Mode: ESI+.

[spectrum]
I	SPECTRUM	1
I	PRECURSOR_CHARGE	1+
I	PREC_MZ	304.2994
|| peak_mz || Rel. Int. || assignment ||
|| 58.0656 || 127 || C3H8N+ ||
|| 80.0498 || 29 || C5H6N+ ||
|| 91.0543 || 385 || C7H7+ ||
|| 113.0596 || 95 ||  ||
|| 208.8833 || 105 ||  ||
|| 212.2384 || 212 || C14H30N+ ||
|| 226.8938 || 141 ||  ||
|| 252.2866 || 24 ||  ||
|| 280.8661 || 32 ||  ||
|| 304.2993 || 1000 || C21H38N+ precursor ||
Interpretation: [M]+ of C21H38N; a weak lead is Benzododecinium, CCCCCCCCCCCC[N+](C)(C)Cc1ccccc1 or something close to it. Class: Benzene and substituted derivatives. RT 1012 s.
Candidates for C21H38N [M]+, with the chance of each: Benzododecinium, CCCCCCCCCCCC[N+](C)(C)Cc1ccccc1 68%; other 32%

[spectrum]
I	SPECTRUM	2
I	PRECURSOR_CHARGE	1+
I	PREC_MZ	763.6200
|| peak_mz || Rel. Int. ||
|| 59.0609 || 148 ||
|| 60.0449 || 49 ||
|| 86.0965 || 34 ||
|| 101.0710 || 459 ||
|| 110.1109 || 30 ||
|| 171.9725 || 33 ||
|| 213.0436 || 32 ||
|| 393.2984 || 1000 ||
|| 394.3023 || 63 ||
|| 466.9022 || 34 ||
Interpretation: By mass alone: 101.0710 C4H9N2O+, 59.0609 C2H7N2+. RT 1152 s.

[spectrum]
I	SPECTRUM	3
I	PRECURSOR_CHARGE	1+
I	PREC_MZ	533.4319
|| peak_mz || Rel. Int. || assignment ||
|| 57.0704 || 240 || C4H9+ ||
|| 67.0545 || 40 || C5H7+ ||
|| 74.0967 || 184 || C4H12N+ ||
|| 90.9773 || 34 ||  ||
|| 127.1114 || 60 || C8H15O+ ||
|| 259.7938 || 37 ||  ||
|| 288.2302 || 37 ||  ||
|| 423.2466 || 41 ||  ||
|| 459.3583 || 305 || C28H47N2O3+ ||
|| 513.9940 || 39 ||  ||
|| 533.4315 || 1000 || C32H57N2O4+ precursor ||
Interpretation: Ion formula probably C32H57N2O4+. RT 1127 s.

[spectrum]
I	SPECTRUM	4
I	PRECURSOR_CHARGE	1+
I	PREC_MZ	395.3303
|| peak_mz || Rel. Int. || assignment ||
|| 57.0704 || 251 || C4H9+ ||
|| 69.0702 || 1000 || C5H9+ ||
|| 81.0701 || 63 || C6H9+ ||
|| 83.0857 || 305 || C6H11+ ||
|| 89.0597 || 67 ||  ||
|| 90.9766 || 76 ||  ||
|| 125.1325 || 73 || C9H17+ ||
|| 197.1324 || 57 || C15H17+ ||
|| 211.1483 || 52 || C16H19+ ||
|| 223.1478 || 44 || C17H19+ ||
|| 251.1794 || 73 || C19H23+ ||
|| 253.1953 || 48 || C19H25+ ||
|| 377.3193 || 62 || C28H41+ ||
|| 395.3296 || 66 || C28H43O+ precursor ||
Interpretation: C28H43O+; most likely C28H42O as [M+H]+. No structure assigned. Class: Steroids and steroid derivatives. RT 1114 s.
Candidates, with the chance of each: CC(C)C(C)C=CC(C)C1CC=C2C3=C(CCC21C)C1(C)CCC(O)CC1=CC3 as [M+H]+ 34%; Cerevisterol, CC(C)C(C)C=CC(C)C1CCC2C3=CC(O)C4(O)CC(O)CCC4(C)C3CCC21C as [M+H-2H2O]+ 14%; other 52%

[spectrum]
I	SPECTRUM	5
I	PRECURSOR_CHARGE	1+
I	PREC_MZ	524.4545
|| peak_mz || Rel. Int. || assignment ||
|| 57.0703 || 314 || C4H9+ ||
|| 71.0858 || 319 || C5H11+ ||
|| 73.0654 || 44 || C4H9O+ ||
|| 85.1014 || 177 || C6H13+ ||
|| 87.0442 || 51 || C4H7O2+ ||
|| 89.0598 || 1000 ||  ||
|| 97.1013 || 38 ||  ||
|| 133.0860 || 481 ||  ||
|| 177.1126 || 157 ||  ||
|| 184.8895 || 165 ||  ||
|| 252.8767 || 64 ||  ||
|| 283.1755 || 68 || C12H27O7+ ||
|| 507.4257 || 53 || C28H59O7+ ||
|| 524.4489 || 38 || C28H62NO7+ precursor ||
Interpretation: [M+NH4]+ of C28H58O7; a weak lead is CCCCCCCCCCCCCCCCOCCOCCOCCOCCOCCOCCO or something close to it. Class: Organooxygen compounds. RT 1066 s.
Candidates for C28H58O7 [M+NH4]+, with the chance of each: CCCCCCCCCCCCCCCCOCCOCCOCCOCCOCCOCCO 65%; other 35%

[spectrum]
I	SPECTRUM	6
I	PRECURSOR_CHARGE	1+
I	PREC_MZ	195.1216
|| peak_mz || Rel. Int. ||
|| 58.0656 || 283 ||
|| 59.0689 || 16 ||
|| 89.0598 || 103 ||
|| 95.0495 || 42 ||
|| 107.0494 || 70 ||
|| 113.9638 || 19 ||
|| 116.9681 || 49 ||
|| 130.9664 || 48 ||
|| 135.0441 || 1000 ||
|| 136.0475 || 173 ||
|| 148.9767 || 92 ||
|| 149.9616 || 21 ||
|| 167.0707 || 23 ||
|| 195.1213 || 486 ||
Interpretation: [M]+ of C11H16NO2; best candidate, uncertain: (4-carboxyphenyl)methyl-trimethylazanium, C[N+](C)(C)Cc1ccc(C(=O)O)cc1. What was isolated is the M+1 isotope of that ion. RT 1047 s.

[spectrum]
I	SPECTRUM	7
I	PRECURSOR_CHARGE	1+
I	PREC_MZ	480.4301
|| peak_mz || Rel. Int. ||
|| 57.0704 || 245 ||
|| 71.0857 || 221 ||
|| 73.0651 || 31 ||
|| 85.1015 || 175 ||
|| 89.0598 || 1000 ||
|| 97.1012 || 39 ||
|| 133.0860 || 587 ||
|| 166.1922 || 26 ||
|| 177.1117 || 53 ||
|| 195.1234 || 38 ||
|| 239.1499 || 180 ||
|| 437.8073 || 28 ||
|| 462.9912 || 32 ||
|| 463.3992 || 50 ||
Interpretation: By mass alone: 133.0860 C6H13O3+, 89.0598 C4H9O2+, 85.1015 C6H13+, 71.0857 C5H11+, 57.0704 C4H9+. RT 1070 s.

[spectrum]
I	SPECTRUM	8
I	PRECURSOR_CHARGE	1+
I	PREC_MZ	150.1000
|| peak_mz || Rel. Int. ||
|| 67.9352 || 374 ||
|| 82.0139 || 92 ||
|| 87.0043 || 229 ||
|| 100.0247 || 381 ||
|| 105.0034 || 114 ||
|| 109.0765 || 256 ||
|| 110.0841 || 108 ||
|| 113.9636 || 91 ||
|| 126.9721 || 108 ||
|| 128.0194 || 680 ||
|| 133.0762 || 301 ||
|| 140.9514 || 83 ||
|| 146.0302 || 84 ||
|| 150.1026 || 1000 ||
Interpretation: No confident match or formula. RT 1011 s.

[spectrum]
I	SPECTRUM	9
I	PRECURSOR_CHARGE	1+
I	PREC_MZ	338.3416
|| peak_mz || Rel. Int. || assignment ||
|| 55.0548 || 30 ||  ||
|| 57.0704 || 20 ||  ||
|| 69.0701 || 12 ||  ||
|| 83.0857 || 58 || C6H11+ ||
|| 88.0758 || 61 || C4H10NO+ ||
|| 95.0855 || 17 ||  ||
|| 97.1012 || 17 ||  ||
|| 102.0914 || 44 || C5H12NO+ ||
|| 184.8882 || 15 ||  ||
|| 256.2635 || 967 || C16H34NO+ ||
|| 257.2667 || 104 ||  ||
|| 278.0071 || 11 ||  ||
|| 296.1498 || 11 ||  ||
|| 338.3416 || 1000 || C22H44NO+ precursor ||
Interpretation: [M+H]+ of C22H43NO; probably N-cyclohexylhexadecanamide, CCCCCCCCCCCCCCCC(=O)NC1CCCCC1 or a near isomer. Class: Fatty Acyls. RT 1140 s.
Candidates for C22H43NO [M+H]+, with the chance of each: N-cyclohexylhexadecanamide, CCCCCCCCCCCCCCCC(=O)NC1CCCCC1 74%; other 26%

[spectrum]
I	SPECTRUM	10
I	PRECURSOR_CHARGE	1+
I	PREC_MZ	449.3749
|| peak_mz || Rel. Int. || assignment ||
|| 55.0621 || 16 ||  ||
|| 56.9531 || 17 ||  ||
|| 69.8795 || 19 ||  ||
|| 80.9483 || 23 ||  ||
|| 90.9764 || 30 ||  ||
|| 120.0809 || 894 || C8H10N+ ||
|| 163.0759 || 25 ||  ||
|| 180.1020 || 1000 || C10H14NO2+ ||
|| 181.1055 || 53 ||  ||
|| 184.8883 || 25 ||  ||
|| 238.9597 || 23 ||  ||
|| 344.2947 || 29 ||  ||
|| 404.3154 || 104 || C25H42NO3+ ||
Interpretation: C27H49N2O3+; most likely C27H45NO3 as [M+NH4]+. No structure assigned. Class: Carboxylic acids and derivatives. RT 1043 s.
Candidates for C27H45NO3 [M+NH4]+, with the chance of each: N-Stearoyl phenylalanine, CCCCCCCCCCCCCCCCCC(=O)NC(Cc1ccccc1)C(=O)O 22%; CCCCCCCCCCCCCCCCC(=O)NC(Cc1ccccc1)C(=O)OC (in silico) 4%; other 74%

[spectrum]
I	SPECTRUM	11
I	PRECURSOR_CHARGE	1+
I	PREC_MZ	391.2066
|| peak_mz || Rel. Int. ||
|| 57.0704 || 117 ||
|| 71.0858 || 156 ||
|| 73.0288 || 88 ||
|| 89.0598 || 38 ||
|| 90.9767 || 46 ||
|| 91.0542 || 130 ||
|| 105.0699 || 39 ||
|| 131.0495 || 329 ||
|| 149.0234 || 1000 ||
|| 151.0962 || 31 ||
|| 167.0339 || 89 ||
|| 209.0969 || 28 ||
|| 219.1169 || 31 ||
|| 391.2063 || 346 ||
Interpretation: By mass alone: 91.0542 C7H7+, 73.0288 C3H5O2+, 71.0858 C5H11+, 57.0704 C4H9+. RT 1059 s.

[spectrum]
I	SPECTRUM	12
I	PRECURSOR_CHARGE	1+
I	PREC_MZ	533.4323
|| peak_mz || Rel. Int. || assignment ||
|| 57.0705 || 289 || C4H9+ ||
|| 74.0967 || 391 || C4H12N+ ||
|| 122.0991 || 72 ||  ||
|| 127.1111 || 90 || C8H15O+ ||
|| 226.0020 || 61 ||  ||
|| 288.2296 || 88 ||  ||
|| 313.2602 || 69 ||  ||
|| 334.2378 || 80 || C20H32NO3+ ||
|| 336.8482 || 67 ||  ||
|| 459.3589 || 635 || C28H47N2O3+ ||
|| 460.3514 || 131 ||  ||
|| 533.4313 || 1000 || C32H57N2O4+ precursor ||
Interpretation: Ion formula probably C32H57N2O4+. RT 1079 s.

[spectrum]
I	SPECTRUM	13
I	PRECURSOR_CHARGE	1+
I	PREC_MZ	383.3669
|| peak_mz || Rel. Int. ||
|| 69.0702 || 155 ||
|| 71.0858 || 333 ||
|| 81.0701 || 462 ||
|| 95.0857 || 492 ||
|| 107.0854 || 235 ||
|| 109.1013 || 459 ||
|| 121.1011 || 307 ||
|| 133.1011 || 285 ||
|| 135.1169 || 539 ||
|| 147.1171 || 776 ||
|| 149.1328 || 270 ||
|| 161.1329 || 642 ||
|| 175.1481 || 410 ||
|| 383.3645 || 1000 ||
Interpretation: Candidate ion formulas, none certain: C28H47+ 0.86. Assuming C28H47+: assigned ions: 175.1481 C13H19+, 161.1329 C12H17+, 149.1328 C11H17+, 147.1171 C11H15+, 135.1169 C10H15+, 133.1011 C10H13+, 121.1011 C9H13+, 109.1013 C8H13+, 107.0854 C8H11+, 95.0857 C7H11+, 81.0701 C6H9+, 71.0858 C5H11+, 69.0702 C5H9+. RT 1063 s.

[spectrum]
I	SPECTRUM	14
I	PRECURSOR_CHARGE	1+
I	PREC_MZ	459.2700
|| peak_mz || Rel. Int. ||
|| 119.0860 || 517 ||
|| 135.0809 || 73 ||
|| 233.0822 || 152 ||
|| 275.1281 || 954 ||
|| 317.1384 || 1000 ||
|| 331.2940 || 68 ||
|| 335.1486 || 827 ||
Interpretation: By mass alone: 135.0809 C9H11O+, 119.0860 C9H11+. RT 1005 s.

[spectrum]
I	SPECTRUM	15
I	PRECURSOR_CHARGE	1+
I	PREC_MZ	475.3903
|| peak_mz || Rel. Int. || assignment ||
|| 80.9477 || 30 ||  ||
|| 112.0776 || 28 ||  ||
|| 120.0809 || 955 || C8H10N+ ||
|| 165.1609 || 26 ||  ||
|| 180.1021 || 1000 || C10H14NO2+ ||
|| 181.1051 || 51 ||  ||
|| 194.0184 || 29 ||  ||
|| 251.0457 || 42 ||  ||
|| 363.1750 || 31 ||  ||
|| 420.7028 || 36 ||  ||
|| 430.3330 || 125 || C27H44NO3+ ||
Interpretation: Tentatively the lipid FA 20:1 amide of phenylalanine (C29H47NO3, [M+NH4]+). RT 1065 s.

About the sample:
Acquired on: Q-Exactive plus
Method: MS1 resolution 17K, TOP4
Material: NIH standard mixture
Dose: concentration level 1
Run type: standard
Project: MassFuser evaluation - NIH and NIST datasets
